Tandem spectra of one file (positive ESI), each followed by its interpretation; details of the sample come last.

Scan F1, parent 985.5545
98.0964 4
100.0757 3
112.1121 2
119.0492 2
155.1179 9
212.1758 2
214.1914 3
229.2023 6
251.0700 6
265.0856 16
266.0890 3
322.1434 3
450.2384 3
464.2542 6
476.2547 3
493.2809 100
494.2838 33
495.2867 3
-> Ion formula probably C56H73N8O8+. (p = 0.62). Retention time: 128 s.
Peak assignments: 98.0964: C6H12N+ | 155.1179: C8H15N2O+ | 229.2023: C11H25N4O+ | 251.0700: C16H11O3+

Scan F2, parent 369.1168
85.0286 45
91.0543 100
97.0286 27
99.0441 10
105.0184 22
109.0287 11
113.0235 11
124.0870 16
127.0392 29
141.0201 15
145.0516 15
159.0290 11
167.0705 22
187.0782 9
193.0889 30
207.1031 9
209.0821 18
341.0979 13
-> Ion C17H21O9+, likely [M+H]+ of C17H20O9; structure open. (p = 0.82). Retention time: 135 s.
Peak assignments: 85.0286: C4H5O2+ | 91.0543: C7H7+ | 97.0286: C5H5O2+ | 99.0441: C5H7O2+ | 105.0184: C3H5O4+ | 109.0287: C6H5O2+ | 113.0235: C5H5O3+ | 127.0392: C6H7O3+ | 159.0290: C6H7O5+ | 167.0705: C9H11O3+ | 209.0821: C11H13O4+

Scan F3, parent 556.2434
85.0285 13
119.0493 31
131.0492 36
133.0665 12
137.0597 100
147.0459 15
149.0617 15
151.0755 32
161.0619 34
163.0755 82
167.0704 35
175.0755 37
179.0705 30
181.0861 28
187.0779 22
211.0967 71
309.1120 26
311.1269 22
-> Ion C26H38NO12+, likely [M+NH4]+ of C26H34O12; structure open. A better scan would help confirm this. (p = 0.73). Retention time: 135 s.
Chance of each structure for C26H34O12 [M+NH4]+: Citrusin A, COc1cc(C=CCO)ccc1OC(CO)C(O)c1ccc(OC2OC(CO)C(O)C(O)C2O)c(OC)c1: 0.30 | COc1ccc(C(OC2OC(CO)C(O)C(O)C2O)C(CO)Oc2ccc(C=CCO)cc2OC)cc1O: 0.09 | COc1cc(C(OC2OC(CO)C(O)C(O)C2O)C(CO)Oc2ccc(C=CCO)cc2OC)ccc1O: 0.08 | COc1cc(C(O)C(CO)Oc2ccc(C=CCOC3OC(CO)C(O)C(O)C3O)cc2OC)ccc1O: 0.05 | COc1cc(C(O)C(COC2OC(CO)C(O)C(O)C2O)Oc2ccc(C=CCO)cc2OC)ccc1O: 0.05 | none of these: 0.43
Peak assignments: 85.0285: C4H5O2+ | 119.0493: C8H7O+ | 131.0492: C9H7O+ | 137.0597: C8H9O2+ | 151.0755: C9H11O2+ | 163.0755: C10H11O2+ | 167.0704: C9H11O3+ | 175.0755: C11H11O2+ | 179.0705: C10H11O3+ | 181.0861: C10H13O3+ | 211.0967: C11H15O4+

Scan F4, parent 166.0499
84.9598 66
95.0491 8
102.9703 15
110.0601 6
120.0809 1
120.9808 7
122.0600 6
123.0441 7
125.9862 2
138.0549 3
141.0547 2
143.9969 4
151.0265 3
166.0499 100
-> Composition C8H8NO3+; not identified further. Possibly formed in the source. Retention time: 131 s.

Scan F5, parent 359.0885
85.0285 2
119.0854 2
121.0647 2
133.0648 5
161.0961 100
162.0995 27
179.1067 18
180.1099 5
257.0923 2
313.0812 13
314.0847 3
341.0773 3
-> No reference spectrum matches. Tentative formulas, best first: C12H20N2NaO7S+, score 0.28. Retention time: 139 s.

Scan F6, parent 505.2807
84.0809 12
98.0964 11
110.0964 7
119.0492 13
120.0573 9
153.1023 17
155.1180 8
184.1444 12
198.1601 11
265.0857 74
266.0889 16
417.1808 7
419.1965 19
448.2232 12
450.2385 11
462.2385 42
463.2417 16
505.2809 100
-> Ion formula probably C29H37N4O4+. (p = 0.59). Retention time: 128 s.
Peak assignments: 84.0809: C5H10N+ | 98.0964: C6H12N+ | 110.0964: C7H12N+ | 119.0492: C8H7O+ | 120.0573: C8H8O+• | 153.1023: C8H13N2O+ | 155.1180: C8H15N2O+ | 184.1444: C9H18N3O+ | 198.1601: C10H20N3O+ | 265.0857: C17H13O3+ | 417.1808: C25H25N2O4+ loss of C4H12N2 | 419.1965: C25H27N2O4+ loss of C4H10N2 | 448.2232: C26H30N3O4+ loss of C3H7N | 450.2385: C26H32N3O4+ loss of C3H5N | 462.2385: C27H32N3O4+ loss of C2H5N | 505.2809: precursor

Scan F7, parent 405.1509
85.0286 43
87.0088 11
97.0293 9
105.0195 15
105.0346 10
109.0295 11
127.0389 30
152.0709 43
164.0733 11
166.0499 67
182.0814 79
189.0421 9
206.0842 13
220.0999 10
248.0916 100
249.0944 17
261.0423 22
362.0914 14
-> Ion C16H25N2O10+, likely [M+NH4]+ of C16H21NO10; structure open. (p = 0.79). Retention time: 139 s.
Peak assignments: 85.0286: C4H5O2+ | 87.0088: C3H3O3+ | 97.0293: C5H5O2+ | 105.0346: C7H5O+ | 127.0389: C6H7O3+ | 152.0709: C8H10NO2+ | 166.0499: C8H8NO3+ | 182.0814: C9H12NO3+ | 206.0842: C14H10N2+• | 220.0999: C15H12N2+• | 248.0916: C13H14NO4+

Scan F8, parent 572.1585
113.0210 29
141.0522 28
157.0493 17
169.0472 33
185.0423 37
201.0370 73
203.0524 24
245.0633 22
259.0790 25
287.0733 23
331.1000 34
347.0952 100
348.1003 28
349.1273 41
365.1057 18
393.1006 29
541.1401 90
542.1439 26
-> Ion formula probably C22H31NNaO15+. (p = 0.64). Retention time: 128 s.
Peak assignments: 113.0210: C3H6NaO3+ | 141.0522: C5H10NaO3+ | 157.0493: C7H9O4+ | 169.0472: C6H10NaO4+ | 185.0423: C6H10NaO5+ | 201.0370: C6H10NaO6+ | 203.0524: C6H12NaO6+ | 245.0633: C8H14NaO7+ | 259.0790: C9H16NaO7+ | 287.0733: C10H16NaO8+ | 331.1000: C12H20NaO9+ | 541.1401: C21H28NNaO14+•

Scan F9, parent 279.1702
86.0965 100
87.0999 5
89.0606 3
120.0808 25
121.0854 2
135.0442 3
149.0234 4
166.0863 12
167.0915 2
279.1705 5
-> Tentatively H-Leu-Phe-OH, CC(C)CC(N)C(=O)NC(Cc1ccccc1)C(=O)O or a related isomer (C15H22N2O3, [M+H]+). Likely class: Carboxylic acids and derivatives. (p = 0.52). Retention time: 137 s.
Chance of each structure for C15H22N2O3 [M+H]+: H-Leu-Phe-OH, CC(C)CC(N)C(=O)NC(Cc1ccccc1)C(=O)O: 0.52 | H-Ile-Phe, CCC(C)C(N)C(=O)NC(Cc1ccccc1)C(=O)O: 0.06 | none of these: 0.42
Peak assignments: 86.0965: C5H12N+ | 120.0808: C8H10N+ | 166.0863: C9H12NO2+ | 279.1705: precursor

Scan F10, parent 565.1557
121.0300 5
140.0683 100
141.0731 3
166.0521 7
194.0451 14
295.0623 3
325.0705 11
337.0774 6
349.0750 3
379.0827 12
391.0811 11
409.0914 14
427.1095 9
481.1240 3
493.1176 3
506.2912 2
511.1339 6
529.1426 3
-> Composition C26H29O14+; not identified further. A better scan would help confirm this. Much of the strong signal is not assigned to this ion. Retention time: 135 s.

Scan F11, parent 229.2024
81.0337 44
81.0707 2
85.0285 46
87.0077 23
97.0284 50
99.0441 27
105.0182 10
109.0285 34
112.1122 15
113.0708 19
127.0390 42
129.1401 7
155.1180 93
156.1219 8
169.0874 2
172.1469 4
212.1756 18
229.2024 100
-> Composition C11H25N4O+; not identified further. A better scan would help confirm this. Retention time: 132 s.

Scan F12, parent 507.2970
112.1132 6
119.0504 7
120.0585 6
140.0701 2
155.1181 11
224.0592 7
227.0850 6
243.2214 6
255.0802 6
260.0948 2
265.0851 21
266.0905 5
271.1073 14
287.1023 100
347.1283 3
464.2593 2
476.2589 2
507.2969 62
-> Ion C29H39N4O4+, likely [M+H]+ of C29H38N4O4; structure open. A better scan would help confirm this. (p = 0.77). Retention time: 136 s.
Peak assignments: 155.1181: C8H15N2O+ | 227.0850: C18H11+ | 255.0802: C19H11O+ | 265.0851: C17H13O3+ | 271.1073: C15H15N2O3+ | 287.1023: C15H15N2O4+ | 507.2969: precursor

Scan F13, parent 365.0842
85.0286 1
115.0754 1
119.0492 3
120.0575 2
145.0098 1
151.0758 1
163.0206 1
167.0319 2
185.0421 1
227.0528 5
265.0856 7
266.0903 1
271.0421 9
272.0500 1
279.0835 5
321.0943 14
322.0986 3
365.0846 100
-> Tentatively O=C(O)CC(=O)OCC1OC(Oc2ccccc2)C(O)C(O)C1O or a related isomer (C15H18O9, [M+Na]+). (p = 0.68). Retention time: 131 s.
Chance of each structure for C15H18O9 [M+Na]+: O=C(O)CC(=O)OCC1OC(Oc2ccccc2)C(O)C(O)C1O: 0.68 | none of these: 0.32
Peak assignments: 85.0286: C4H5O2+ | 115.0754: C6H11O2+ | 119.0492: C8H7O+ | 120.0575: C8H8O+• | 145.0098: C3H6NaO5+ | 151.0758: C9H11O2+ | 163.0206: C3H8NaO6+ | 167.0319: C6H8NaO4+ | 185.0421: C6H10NaO5+ | 227.0528: C8H12NaO6+ | 271.0421: C9H12NaO8+ loss of C6H6O | 279.0835: C12H16NaO6+ loss of C3H2O3 | 321.0943: C14H18NaO7+ loss of CO2 | 365.0846: precursor

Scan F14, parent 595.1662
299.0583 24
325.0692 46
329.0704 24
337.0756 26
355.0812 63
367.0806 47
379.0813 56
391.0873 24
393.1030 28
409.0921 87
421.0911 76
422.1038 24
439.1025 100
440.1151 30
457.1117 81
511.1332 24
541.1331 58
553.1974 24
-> Composition C27H31O15+; not identified further. (p = 1.00). Retention time: 137 s.
Peak assignments: 325.0692: C18H13O6+ | 329.0704: C10H17O12+ | 337.0756: C12H17O11+ | 355.0812: C19H15O7+ | 367.0806: C20H15O7+ | 391.0873: C15H19O12+ | 393.1030: C15H21O12+ | 422.1038: C16H22O13+• | 440.1151: C16H24O14+• | 457.1117: C23H21O10+ | 541.1331: C27H25O12+ loss of 3 H2O

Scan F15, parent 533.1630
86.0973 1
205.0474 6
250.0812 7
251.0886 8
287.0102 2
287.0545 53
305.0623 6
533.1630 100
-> Ion C24H30NaO12+, likely [M+Na]+ of C24H30O12; structure open. (p = 0.86). Retention time: 129 s.
Peak assignments: 205.0474: C9H10NaO4+ | 250.0812: C11H15NaO5+• | 251.0886: C11H16NaO5+ | 305.0623: C13H14NaO7+ | 533.1630: precursor

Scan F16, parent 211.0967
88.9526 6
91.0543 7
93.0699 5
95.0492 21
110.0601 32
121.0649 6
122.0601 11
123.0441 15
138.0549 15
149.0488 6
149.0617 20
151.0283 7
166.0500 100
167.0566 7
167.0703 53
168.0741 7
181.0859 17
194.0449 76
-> Composition C11H15O4+; not identified further. A better scan would help confirm this. Much of the strong signal is not assigned to this ion. Retention time: 137 s.

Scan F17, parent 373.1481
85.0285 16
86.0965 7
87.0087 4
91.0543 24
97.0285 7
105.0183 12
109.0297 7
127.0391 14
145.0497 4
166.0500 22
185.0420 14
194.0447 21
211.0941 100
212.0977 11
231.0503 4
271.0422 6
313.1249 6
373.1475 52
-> Ion formula probably C15H26NaO9+. This ion alone may not settle the call. (p = 0.73). Retention time: 139 s.
Peak assignments: 85.0285: C4H5O2+ | 87.0087: C3H3O3+ | 91.0543: C7H7+ | 97.0285: C5H5O2+ | 105.0183: C3H5O4+ | 127.0391: C6H7O3+ | 145.0497: C6H9O4+ | 185.0420: C6H10NaO5+ | 211.0941: C9H16NaO4+ | 231.0503: C9H11O7+ | 271.0422: C9H12NaO8+ | 313.1249: C13H22NaO7+ loss of C2H4O2 | 373.1475: precursor

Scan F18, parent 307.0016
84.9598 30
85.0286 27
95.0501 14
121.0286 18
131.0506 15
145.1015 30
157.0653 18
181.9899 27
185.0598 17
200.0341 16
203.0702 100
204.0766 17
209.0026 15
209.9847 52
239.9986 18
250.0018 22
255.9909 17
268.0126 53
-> Probably not a sample metabolite as such: iron adduct ion, FeC11H11N2O5+. A better scan would help confirm this. (p = 0.80). Retention time: 129 s.

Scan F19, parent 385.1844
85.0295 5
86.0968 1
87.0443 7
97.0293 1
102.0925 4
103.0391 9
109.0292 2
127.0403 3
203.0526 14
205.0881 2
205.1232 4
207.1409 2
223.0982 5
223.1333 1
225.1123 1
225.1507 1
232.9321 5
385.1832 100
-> Ion formula probably C17H30NaO8+. (p = 0.51). Retention time: 138 s.
Peak assignments: 85.0295: C4H5O2+ | 87.0443: C4H7O2+ | 97.0293: C5H5O2+ | 103.0391: C4H7O3+ | 109.0292: C6H5O2+ | 203.0526: C6H12NaO6+ | 205.1232: C13H17O2+ | 223.1333: C13H19O3+ | 225.1123: C12H17O4+ | 385.1832: precursor

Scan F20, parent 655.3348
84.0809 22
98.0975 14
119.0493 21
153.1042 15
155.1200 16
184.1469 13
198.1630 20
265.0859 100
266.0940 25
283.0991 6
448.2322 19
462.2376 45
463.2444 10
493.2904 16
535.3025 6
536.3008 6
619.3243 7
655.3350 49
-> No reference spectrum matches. Formula: undetermined. Low-mass fragments fit 98.0975 C6H12N+, 84.0809 C5H10N+. Often a marker: 84.0809 (lysine or pipecolate immonium); isomers are possible. Retention time: 134 s.

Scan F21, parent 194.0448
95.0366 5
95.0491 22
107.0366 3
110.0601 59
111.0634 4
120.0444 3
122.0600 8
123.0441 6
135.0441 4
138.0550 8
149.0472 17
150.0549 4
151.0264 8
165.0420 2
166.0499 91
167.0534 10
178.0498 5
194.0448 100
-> Composition C9H8NO4+; not identified further. (p = 1.00). Retention time: 130 s.
Chance of each structure: DIMBOA, COc1ccc2c(c1)OC(O)C(=O)N2O as [M+H-H2O]+: 0.30 | COc1ccc2c(c1)N(O)C(=O)C2=O as [M+H]+: 0.05 | none of these: 0.65
Peak assignments: 95.0491: C6H7O+ loss of C3HNO3 | 110.0601: C6H8NO+ loss of C3O3 | 122.0600: C7H8NO+ loss of C2O3 | 123.0441: C7H7O2+ loss of C2HNO2 | 135.0441: C8H7O2+ loss of CHNO2 | 138.0550: C7H8NO2+ loss of C2O2 | 149.0472: C8H7NO2+• | 166.0499: C8H8NO3+ loss of CO | 194.0448: precursor

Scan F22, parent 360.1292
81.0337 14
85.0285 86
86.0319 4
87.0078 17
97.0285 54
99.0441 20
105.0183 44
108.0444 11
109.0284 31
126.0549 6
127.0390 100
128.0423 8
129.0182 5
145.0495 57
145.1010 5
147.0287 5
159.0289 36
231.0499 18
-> Likely O=C(O)CC(=O)OCC1OC(Oc2ccccc2)C(O)C(O)C1O or a close isomer (C15H18O9, [M+NH4]+). (p = 0.72). Retention time: 131 s.
Chance of each structure for C15H18O9 [M+NH4]+: O=C(O)CC(=O)OCC1OC(Oc2ccccc2)C(O)C(O)C1O: 0.72 | none of these: 0.28
Peak assignments: 81.0337: C5H5O+ | 85.0285: C4H5O2+ | 87.0078: C3H3O3+ | 97.0285: C5H5O2+ | 99.0441: C5H7O2+ | 105.0183: C3H5O4+ | 109.0284: C6H5O2+ | 127.0390: C6H7O3+ | 129.0182: C5H5O4+ | 145.0495: C6H9O4+ | 145.1010: C11H13+ | 147.0287: C5H7O5+ | 159.0289: C6H7O5+ | 231.0499: C9H11O7+

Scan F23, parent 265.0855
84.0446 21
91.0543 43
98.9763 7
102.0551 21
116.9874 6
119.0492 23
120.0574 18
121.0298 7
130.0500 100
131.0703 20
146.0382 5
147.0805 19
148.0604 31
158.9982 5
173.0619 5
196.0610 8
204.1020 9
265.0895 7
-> Composition C17H13O3+; not identified further. A better scan would help confirm this. Much of the strong signal is not assigned to this ion. Retention time: 127 s.

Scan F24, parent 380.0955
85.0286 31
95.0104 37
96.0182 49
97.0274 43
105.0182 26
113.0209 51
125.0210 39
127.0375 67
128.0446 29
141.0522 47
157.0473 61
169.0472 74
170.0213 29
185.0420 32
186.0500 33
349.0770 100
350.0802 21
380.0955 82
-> Ion C15H19NNaO9+, likely [M+Na]+ of C15H19NO9; structure open. (p = 0.80). Retention time: 128 s.
Chance of each structure for C15H19NO9 [M+Na]+: CON1C(=O)C(OC2OC(CO)C(O)C(O)C2O)Oc2ccccc21: 0.45 | none of these: 0.55
Peak assignments: 85.0286: C4H5O2+ | 95.0104: C3H4NaO2+ | 97.0274: C5H5O2+ | 105.0182: C3H5O4+ | 113.0209: C3H6NaO3+ | 125.0210: C4H6NaO3+ | 127.0375: C4H8NaO3+ | 141.0522: C5H10NaO3+ | 157.0473: C5H10NaO4+ | 169.0472: C6H10NaO4+ | 170.0213: C8H5NNaO2+ | 185.0420: C6H10NaO5+ | 349.0770: C14H16NNaO8+• | 380.0955: precursor

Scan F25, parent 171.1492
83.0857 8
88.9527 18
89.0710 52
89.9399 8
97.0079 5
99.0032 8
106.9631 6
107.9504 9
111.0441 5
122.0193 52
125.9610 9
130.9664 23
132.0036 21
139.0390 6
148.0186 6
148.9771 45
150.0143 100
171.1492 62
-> Ion formula probably C9H19N2O+. This ion alone may not settle the call. Much of the strong signal is not assigned to this ion. Retention time: 135 s.

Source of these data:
Source: Zea mays
Acquired on: Q-Exactive
Preparation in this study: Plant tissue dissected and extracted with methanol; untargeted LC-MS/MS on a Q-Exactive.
Material: corn plant tissue
Treatment: untreated control
Extract: methanol
Title: Corn-Bacillus Interaction V
